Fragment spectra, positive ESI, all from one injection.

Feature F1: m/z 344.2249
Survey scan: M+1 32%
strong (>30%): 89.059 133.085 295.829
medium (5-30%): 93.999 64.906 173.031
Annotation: Unassigned. Retention 1.8 min. Energy setting: 35.

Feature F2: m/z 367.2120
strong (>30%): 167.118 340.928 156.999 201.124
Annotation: Best ion formula, uncertain: C20H31O6+. This scan alone may not settle the call. Some main peaks are unassigned, so the spectrum may be mixed. Retention 2.1 min. Energy setting: 35.

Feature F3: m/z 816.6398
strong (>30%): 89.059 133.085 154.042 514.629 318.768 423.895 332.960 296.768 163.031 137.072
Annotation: Best ion formula, uncertain: C42H90NO13+. Retention 1.6 min. Energy setting: 35.

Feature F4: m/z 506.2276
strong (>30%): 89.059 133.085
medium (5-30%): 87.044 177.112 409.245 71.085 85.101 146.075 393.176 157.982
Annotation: Not annotated. The spectrum may be mixed. Retention 1.6 min. Energy setting: 35.

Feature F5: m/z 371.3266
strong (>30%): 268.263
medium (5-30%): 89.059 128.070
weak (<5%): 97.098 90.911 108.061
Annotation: Best ion formula, uncertain: C21H43N2O3+. Estimated probability 0.77. Retention 2.2 min. Energy setting: 35.
Assigned peaks: m/z 268.263 C17H34NO+ loss of C4H9NO2; m/z 128.070 C6H10NO2+

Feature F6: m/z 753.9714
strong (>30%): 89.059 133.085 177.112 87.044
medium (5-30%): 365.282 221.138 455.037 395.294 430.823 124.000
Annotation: Unassigned. The spectrum may be mixed. Retention 1.5 min. Energy setting: 35.

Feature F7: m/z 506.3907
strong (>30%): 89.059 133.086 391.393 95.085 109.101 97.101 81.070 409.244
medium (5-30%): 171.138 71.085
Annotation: Not annotated. The spectrum may be mixed. Retention 1.6 min. Energy setting: 35.

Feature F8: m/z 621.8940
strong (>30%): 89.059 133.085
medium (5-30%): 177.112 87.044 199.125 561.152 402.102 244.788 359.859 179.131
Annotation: No confident match or formula. The spectrum may be mixed. Retention 1.5 min. Energy setting: 35.

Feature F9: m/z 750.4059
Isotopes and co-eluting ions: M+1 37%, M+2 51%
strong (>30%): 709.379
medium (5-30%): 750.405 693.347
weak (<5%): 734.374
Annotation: Not annotated. Retention 1.7 min. Energy setting: 35.

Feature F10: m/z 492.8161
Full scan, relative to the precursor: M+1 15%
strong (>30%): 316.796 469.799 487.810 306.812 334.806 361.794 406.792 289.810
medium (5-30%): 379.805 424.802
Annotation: Likely inorganic or metal-containing ion. Estimated probability 0.80. Retention 2.1 min. Energy setting: 35.

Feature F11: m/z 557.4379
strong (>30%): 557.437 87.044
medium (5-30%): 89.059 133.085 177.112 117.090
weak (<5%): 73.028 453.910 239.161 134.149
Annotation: Unassigned. The spectrum may be mixed. Retention 1.7 min. Energy setting: 35.

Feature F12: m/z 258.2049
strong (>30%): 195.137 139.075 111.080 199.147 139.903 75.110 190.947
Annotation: Best ion formula, uncertain: C14H28NO3+. This scan alone may not settle the call. Estimated probability 0.79. Retention 1.8 min. Energy setting: 35.
Assigned peaks: m/z 195.137 C12H19O2+ loss of C2H9NO; m/z 139.075 C8H11O2+ loss of C6H17NO; m/z 111.080 C7H11O+ loss of C7H17NO2

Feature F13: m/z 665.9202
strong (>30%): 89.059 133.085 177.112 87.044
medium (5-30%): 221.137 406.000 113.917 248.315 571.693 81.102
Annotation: Not annotated. The spectrum may be mixed. Retention 1.5 min. Energy setting: 35.

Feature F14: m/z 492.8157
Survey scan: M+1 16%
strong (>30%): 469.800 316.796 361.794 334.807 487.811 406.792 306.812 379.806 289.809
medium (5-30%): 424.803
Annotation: Likely inorganic or metal-containing ion. Estimated probability 0.80. Retention 2.0 min. Energy setting: 35.

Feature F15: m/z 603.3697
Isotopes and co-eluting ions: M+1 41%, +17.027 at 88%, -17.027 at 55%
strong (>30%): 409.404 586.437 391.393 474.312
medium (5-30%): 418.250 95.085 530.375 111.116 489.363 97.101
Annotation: No confident match or formula. Retention 1.7 min. Energy setting: 35.

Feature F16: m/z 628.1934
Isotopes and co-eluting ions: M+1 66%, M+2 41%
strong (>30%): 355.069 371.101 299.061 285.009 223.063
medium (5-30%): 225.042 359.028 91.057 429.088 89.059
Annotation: Likely siloxane background ion. Estimated probability 0.95. Retention 1.7 min. Energy setting: 35.

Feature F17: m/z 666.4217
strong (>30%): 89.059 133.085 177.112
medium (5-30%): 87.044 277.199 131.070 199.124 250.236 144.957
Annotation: Unassigned. The spectrum may be mixed. Retention 1.5 min. Energy setting: 35.

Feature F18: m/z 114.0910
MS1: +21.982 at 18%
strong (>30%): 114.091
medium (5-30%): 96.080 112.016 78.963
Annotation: Ion formula C6H12NO+; adduct and structure open. Retention 2.2 min. Energy setting: 35.

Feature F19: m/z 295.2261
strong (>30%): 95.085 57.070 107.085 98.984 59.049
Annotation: C18H31O3+; most likely C18H30O3 as [M+H]+. No structure assigned. Estimated probability 0.73. Retention 1.7 min. Energy setting: 35.
Assigned peaks: m/z 107.085 C8H11+ loss of C10H20O3; m/z 95.085 C7H11+; m/z 59.049 C3H7O+; m/z 57.070 C4H9+
Candidates for C18H30O3 [M+H]+, with the chance of each: 25% CC1(C)OCC2=CCC3C(C)(C)C(O)CCC3(C)C2CO1; 11% CC(COC(=O)C(C)(C)C)C1CCC2C(=O)CCCC21C; 64% something else

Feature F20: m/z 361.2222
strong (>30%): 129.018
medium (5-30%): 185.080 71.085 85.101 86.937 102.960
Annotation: [M+H]+ of C18H32O7; best candidate, uncertain: Tributyl citrate, CCCCOC(=O)CC(O)(CC(=O)OCCCC)C(=O)OCCCC. Class: Carboxylic acids and derivatives. Estimated probability 0.64. The spectrum may be mixed. Retention 1.7 min. Energy setting: 35.
Assigned peaks: m/z 185.080 C9H13O4+ loss of C9H20O3; m/z 129.018 C5H5O4+; m/z 85.101 C6H13+; m/z 71.085 C5H11+
Candidates for C18H32O7 [M+H]+, with the chance of each: 64% Tributyl citrate, CCCCOC(=O)CC(O)(CC(=O)OCCCC)C(=O)OCCCC; 14% CCCCCCCCOC(=O)CC(O)(CC(=O)OCCCC)C(=O)O; 9% 2-(2-dodecoxy-2-oxoethyl)-2-hydroxybutanedioic acid, CCCCCCCCCCCCOC(=O)CC(O)(CC(=O)O)C(=O)O; 3% tris(2-methylpropyl) 2-hydroxypropane-1,2,3-tricarboxylate, CC(C)COC(=O)CC(O)(CC(=O)OCC(C)C)C(=O)OCC(C)C; 10% something else

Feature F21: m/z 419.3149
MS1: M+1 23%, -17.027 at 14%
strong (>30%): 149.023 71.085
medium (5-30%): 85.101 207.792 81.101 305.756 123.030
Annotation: C26H43O4+; most likely C26H42O4 as [M+H]+. No structure assigned. Class: Benzene and substituted derivatives. Estimated probability 0.95. Retention 1.6 min. Energy setting: 35.
Assigned peaks: m/z 149.023 C8H5O3+; m/z 85.101 C6H13+; m/z 71.085 C5H11+
Candidates for C26H42O4 [M+H]+, with the chance of each: 30% Diisononyl phthalate, CC(C)CCCCCCOC(=O)c1ccccc1C(=O)OCCCCCCC(C)C; 5% Bis(3,5,5-trimethylhexyl) phthalate, CC(CCOC(=O)c1ccccc1C(=O)OCCC(C)CC(C)(C)C)CC(C)(C)C; 3% bis(2,4-dimethylheptyl) benzene-1,2-dicarboxylate, CCCC(C)CC(C)COC(=O)c1ccccc1C(=O)OCC(C)CC(C)CCC; 62% something else

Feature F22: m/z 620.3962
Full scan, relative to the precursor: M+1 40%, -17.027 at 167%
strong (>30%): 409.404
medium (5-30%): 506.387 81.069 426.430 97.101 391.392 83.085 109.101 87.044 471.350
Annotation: Unassigned. Retention 1.7 min. Energy setting: 35.

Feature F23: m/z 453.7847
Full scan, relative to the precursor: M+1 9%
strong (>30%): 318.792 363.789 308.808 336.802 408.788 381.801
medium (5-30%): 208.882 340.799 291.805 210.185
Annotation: Likely inorganic or metal-containing ion. Estimated probability 0.80. Retention 2.0 min. Energy setting: 35.

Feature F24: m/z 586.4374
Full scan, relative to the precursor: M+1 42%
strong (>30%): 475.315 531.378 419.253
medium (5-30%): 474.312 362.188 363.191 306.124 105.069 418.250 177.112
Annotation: Best ion formula, uncertain: C36H61NO3P+. This scan alone may not settle the call. Some main peaks are unassigned, so the spectrum may be mixed. Retention 1.7 min. Energy setting: 35.

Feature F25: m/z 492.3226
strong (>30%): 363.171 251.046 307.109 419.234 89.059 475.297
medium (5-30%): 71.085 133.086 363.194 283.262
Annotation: [M+NH4]+ of C28H43O4P; best candidate, uncertain: bis(2,4-ditert-butylphenyl) hydrogen phosphate, CC(C)(C)c1ccc(OP(=O)(O)Oc2ccc(C(C)(C)C)cc2C(C)(C)C)c(C(C)(C)C)c1. Class: Organic phosphoric acids and derivatives. Estimated probability 0.67. The spectrum may be mixed. Retention 1.7 min. Energy setting: 35.
Assigned peaks: m/z 475.297 C28H44O4P+ loss of NH3; m/z 419.234 C24H36O4P+ loss of C4H11N; m/z 363.194 C20H30NO3P+•; m/z 363.171 C20H28O4P+ loss of C8H19N; m/z 307.109 C16H20O4P+ loss of C12H27N; m/z 251.046 C12H12O4P+; m/z 71.085 C5H11+
Candidates for C28H43O4P [M+NH4]+, with the chance of each: 67% bis(2,4-ditert-butylphenyl) hydrogen phosphate, CC(C)(C)c1ccc(OP(=O)(O)Oc2ccc(C(C)(C)C)cc2C(C)(C)C)c(C(C)(C)C)c1; 33% something else

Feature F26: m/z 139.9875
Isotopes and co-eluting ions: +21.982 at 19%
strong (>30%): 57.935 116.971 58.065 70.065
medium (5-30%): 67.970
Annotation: Likely inorganic or metal-containing ion. Estimated probability 0.65. Retention 2.1 min. Energy setting: 35.

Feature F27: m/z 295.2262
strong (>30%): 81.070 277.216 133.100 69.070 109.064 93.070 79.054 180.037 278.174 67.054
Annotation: C18H31O3+; most likely C18H30O3 as [M+H]+. No structure assigned. Estimated probability 0.73. Retention 1.9 min. Energy setting: 35.
Assigned peaks: m/z 277.216 C18H29O2+ loss of H2O; m/z 133.100 C10H13+ loss of C8H18O3; m/z 109.064 C7H9O+ loss of C11H22O2; m/z 93.070 C7H9+; m/z 81.070 C6H9+; m/z 79.054 C6H7+; m/z 69.070 C5H9+; m/z 67.054 C5H7+
Candidates for C18H30O3 [M+H]+, with the chance of each: 35% OPC-8, CCC=CCC1C(=O)CCC1CCCCCCCC(=O)O; 65% something else

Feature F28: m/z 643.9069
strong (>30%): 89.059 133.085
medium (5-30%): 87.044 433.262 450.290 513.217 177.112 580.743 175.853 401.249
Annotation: Not annotated. The spectrum may be mixed. Retention 1.6 min. Energy setting: 35.

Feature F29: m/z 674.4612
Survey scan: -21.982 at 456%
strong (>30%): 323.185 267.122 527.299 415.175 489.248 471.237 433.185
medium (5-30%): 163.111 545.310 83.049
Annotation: [M+NH4]+ of C39H60O8; best candidate, uncertain: CC(C)(C)c1cc(CCC(=O)OCC(CO)(CO)COC(=O)CCc2cc(C(C)(C)C)c(O)c(C(C)(C)C)c2)cc(C(C)(C)C)c1O. Class: Benzene and substituted derivatives. Estimated probability 0.57. Retention 1.7 min. Energy setting: 35.
Assigned peaks: m/z 545.310 C31H45O8+ loss of C8H19N; m/z 489.248 C27H37O8+ loss of C12H27N; m/z 433.185 C23H29O8+; m/z 323.185 C18H27O5+; m/z 267.122 C14H19O5+; m/z 163.111 C11H15O+; m/z 83.049 C5H7O+
Candidates for C39H60O8 [M+NH4]+, with the chance of each: 57% CC(C)(C)c1cc(CCC(=O)OCC(CO)(CO)COC(=O)CCc2cc(C(C)(C)C)c(O)c(C(C)(C)C)c2)cc(C(C)(C)C)c1O; 43% something else

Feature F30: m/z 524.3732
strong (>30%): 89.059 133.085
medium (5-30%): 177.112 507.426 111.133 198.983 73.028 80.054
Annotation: No confident match or formula. The spectrum may be mixed. Retention 1.6 min. Energy setting: 35.

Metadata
Species: Homo sapiens
Acquired on: Obitrap ID-X Tribrid
Sample: decomposition stage: Skeletonised; time: 219 days post-mortem; clinical group: deceased body donor; material: tibial bone; method: HILIC, positive ESI, metabolomics
Data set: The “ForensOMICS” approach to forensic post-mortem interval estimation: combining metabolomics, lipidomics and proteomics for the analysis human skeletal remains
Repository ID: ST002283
